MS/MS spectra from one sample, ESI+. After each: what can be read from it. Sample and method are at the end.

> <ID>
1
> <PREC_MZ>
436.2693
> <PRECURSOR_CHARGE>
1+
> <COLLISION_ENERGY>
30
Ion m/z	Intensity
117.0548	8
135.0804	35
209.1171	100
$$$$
[M+NH4]+ of C24H34O6, probably CC(C)OCC(O)COc1ccc(C(C)(C)c2ccc(OCC(O)CO)cc2)cc1. Confidence 0.78. RT 273 s.
Fragment ions: 117.0548 = C5H9O3+; 135.0804 = C9H11O+; 209.1171 = C12H17O3+
Structure candidates for C24H34O6 [M+NH4]+, most likely first: CC(C)OCC(O)COc1ccc(C(C)(C)c2ccc(OCC(O)CO)cc2)cc1: 78%; not listed: 22%

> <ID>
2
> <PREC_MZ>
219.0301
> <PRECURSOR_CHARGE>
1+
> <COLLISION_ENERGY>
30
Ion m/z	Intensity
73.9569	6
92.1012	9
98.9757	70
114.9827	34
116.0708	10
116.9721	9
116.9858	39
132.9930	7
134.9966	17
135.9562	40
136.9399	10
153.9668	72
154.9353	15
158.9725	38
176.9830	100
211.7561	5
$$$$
Reads as inorganic or metal-containing ion. Confidence 0.80. The spectrum may be mixed. RT 273 s.

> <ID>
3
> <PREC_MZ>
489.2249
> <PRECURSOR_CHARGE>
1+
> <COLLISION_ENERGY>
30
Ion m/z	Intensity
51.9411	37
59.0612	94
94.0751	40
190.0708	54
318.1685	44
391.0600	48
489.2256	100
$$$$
Ion formula C28H34NaO6+; adduct and structure open. Another ion of the same compound would help confirm this. Much of the strong signal is not assigned to this ion. RT 273 s.

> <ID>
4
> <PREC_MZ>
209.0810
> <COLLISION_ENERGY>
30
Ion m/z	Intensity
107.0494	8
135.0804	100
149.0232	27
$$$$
C11H13O4+; most likely C11H12O4 as [M+H]+. No structure assigned. Confidence 0.79. The spectrum may be mixed. RT 273 s.
Fragment ions: 107.0494 = C7H7O+; 135.0804 = C9H11O+; 149.0232 = C8H5O3+

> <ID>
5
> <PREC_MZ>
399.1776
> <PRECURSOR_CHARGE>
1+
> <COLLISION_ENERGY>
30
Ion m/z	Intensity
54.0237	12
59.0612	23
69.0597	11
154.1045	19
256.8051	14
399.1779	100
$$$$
Ion formula C21H28NaO6+; adduct and structure open. Another ion of the same compound would help confirm this. RT 274 s.

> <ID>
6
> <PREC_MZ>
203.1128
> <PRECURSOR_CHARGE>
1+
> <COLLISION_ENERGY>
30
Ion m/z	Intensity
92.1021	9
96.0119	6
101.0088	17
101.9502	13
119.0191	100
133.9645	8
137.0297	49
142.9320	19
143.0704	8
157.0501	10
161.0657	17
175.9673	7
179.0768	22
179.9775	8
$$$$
Likely magnesium adduct ion: MgC8H19O4+. Confidence 0.80. The spectrum may be mixed. RT 274 s.

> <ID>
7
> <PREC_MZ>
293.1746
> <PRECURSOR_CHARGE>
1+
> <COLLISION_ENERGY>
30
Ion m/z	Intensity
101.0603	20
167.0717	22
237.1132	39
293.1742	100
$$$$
Ion formula probably C17H25O4+. Confidence 0.88. RT 274 s.
Fragment ions: 101.0603 = C5H9O2+; 167.0717 = C9H11O3+; 237.1132 = C13H17O4+; 293.1742 = C17H25O4+ precursor
Structure candidates for C17H24O4 [M+H]+, most likely first: CCCC(=O)c1c(OC)cc(OC)c2c1OC(C)(C)CC2: 12%; CCC(C)C(=O)c1c(OC)cc2c(c1O)CCC(C)(C)O2: 5%; CC(C)CCC(=O)c1c(O)cc(O)c2c1OC(C)(C)CC2: 3%; not listed: 80%

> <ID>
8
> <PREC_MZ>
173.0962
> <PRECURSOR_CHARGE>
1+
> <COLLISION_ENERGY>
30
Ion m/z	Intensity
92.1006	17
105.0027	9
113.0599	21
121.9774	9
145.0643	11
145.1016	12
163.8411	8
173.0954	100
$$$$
Ion formula probably C12H13O+. This scan alone may not settle the call. The spectrum may be mixed. RT 274 s.

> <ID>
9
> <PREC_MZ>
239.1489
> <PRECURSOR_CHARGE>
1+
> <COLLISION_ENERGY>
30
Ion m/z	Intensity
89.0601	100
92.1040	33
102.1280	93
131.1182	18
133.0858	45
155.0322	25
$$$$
Tentatively pentaethylene glycol, OCCOCCOCCOCCOCCO (C10H22O6, [M+H]+). The spectrum may be mixed. RT 274 s.

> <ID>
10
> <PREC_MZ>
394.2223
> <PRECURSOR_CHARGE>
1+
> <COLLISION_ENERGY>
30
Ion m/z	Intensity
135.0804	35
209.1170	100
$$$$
[M+NH4]+ of C21H28O6, probably Bisphenol A bis(2,3-dihydroxypropyl) ether, CC(C)(c1ccc(OCC(O)CO)cc1)c1ccc(OCC(O)CO)cc1. Confidence 0.80. RT 275 s.
Fragment ions: 135.0804 = C9H11O+; 209.1170 = C12H17O3+
Structure candidates for C21H28O6 [M+NH4]+, most likely first: Bisphenol A bis(2,3-dihydroxypropyl) ether, CC(C)(c1ccc(OCC(O)CO)cc1)c1ccc(OCC(O)CO)cc1: 80%; not listed: 20%

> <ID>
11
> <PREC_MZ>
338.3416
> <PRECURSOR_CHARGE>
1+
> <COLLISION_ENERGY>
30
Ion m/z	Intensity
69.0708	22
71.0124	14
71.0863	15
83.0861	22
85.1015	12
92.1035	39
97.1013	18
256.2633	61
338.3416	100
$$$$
Ion formula C22H44NO+; adduct and structure open. RT 275 s.

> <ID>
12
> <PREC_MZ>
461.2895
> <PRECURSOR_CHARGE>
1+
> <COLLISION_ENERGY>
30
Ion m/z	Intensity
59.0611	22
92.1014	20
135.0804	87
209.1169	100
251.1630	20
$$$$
Ion formula C27H41O6+; adduct and structure open. RT 275 s.

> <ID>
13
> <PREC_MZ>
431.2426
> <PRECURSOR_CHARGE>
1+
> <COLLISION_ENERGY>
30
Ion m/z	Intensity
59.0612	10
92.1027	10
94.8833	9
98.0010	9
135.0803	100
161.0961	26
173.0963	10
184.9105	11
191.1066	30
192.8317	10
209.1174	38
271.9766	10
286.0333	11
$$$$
C25H35O6+; most likely C25H34O6 as [M+H]+. No structure assigned. Confidence 0.74. RT 275 s.
Fragment ions: 135.0803 = C9H11O+; 161.0961 = C11H13O+; 173.0963 = C12H13O+; 191.1066 = C12H15O2+; 209.1174 = C12H17O3+

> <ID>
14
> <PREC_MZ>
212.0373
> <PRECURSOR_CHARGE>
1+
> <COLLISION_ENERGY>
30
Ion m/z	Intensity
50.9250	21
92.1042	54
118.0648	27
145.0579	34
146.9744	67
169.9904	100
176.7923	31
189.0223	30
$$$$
Likely iron adduct ion: FeC8H14NO2+. This scan alone may not settle the call. Confidence 0.70. RT 276 s.

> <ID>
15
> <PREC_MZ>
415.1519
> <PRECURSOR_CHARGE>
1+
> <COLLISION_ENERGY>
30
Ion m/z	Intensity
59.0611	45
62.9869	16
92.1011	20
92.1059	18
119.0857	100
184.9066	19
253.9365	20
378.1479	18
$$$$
Ion formula C21H28KO6+; adduct and structure open. Another ion of the same compound would help confirm this. Much of the strong signal is not assigned to this ion. RT 276 s.

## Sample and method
Source: Homo sapiens
Mass spectrometer: Thermo Q Exactive Orbitrap
Study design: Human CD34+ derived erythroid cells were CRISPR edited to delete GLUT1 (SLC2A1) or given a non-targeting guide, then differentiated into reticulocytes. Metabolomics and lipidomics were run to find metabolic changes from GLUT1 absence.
This injection: method: lipidomics, positive mode; extract: MeOH:MeCN:H2O (5:3:2); material: cultured CD34+-derived reticulocytes
Project: Complete absence of GLUT1 does not impair human terminal erythroid differentiation
Accession: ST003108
